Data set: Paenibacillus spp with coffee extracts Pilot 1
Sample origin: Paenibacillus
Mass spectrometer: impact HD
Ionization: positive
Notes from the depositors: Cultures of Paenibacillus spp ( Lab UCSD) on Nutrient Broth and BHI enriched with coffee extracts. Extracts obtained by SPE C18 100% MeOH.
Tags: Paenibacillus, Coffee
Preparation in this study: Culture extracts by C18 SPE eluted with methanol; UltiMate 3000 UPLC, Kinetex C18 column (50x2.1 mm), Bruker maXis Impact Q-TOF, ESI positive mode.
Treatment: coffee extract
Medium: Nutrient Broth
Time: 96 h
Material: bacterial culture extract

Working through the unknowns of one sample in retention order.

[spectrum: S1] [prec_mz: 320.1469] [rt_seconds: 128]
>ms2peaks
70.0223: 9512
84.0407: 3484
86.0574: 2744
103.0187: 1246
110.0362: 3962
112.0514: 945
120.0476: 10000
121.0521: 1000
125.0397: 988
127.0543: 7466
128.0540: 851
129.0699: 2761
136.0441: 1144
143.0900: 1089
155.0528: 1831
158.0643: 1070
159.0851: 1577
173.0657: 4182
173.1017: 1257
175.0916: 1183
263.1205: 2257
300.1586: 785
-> Low-mass fragments fit 127.0543 C10H7+.

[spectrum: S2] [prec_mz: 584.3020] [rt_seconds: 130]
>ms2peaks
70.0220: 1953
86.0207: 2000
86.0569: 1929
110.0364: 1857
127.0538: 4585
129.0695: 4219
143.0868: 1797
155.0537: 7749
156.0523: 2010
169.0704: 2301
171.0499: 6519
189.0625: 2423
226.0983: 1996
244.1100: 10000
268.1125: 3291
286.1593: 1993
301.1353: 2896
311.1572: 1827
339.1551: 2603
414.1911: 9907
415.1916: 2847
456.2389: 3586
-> Low-mass fragments fit 127.0538 C10H7+.

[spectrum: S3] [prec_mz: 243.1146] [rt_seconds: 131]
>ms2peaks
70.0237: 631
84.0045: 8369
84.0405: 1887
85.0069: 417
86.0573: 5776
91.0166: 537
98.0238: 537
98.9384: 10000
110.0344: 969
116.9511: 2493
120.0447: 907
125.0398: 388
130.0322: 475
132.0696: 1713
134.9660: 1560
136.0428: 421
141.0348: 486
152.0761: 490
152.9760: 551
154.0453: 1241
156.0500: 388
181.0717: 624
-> Low-mass fragments fit 98.0238 C4H4NO2+.
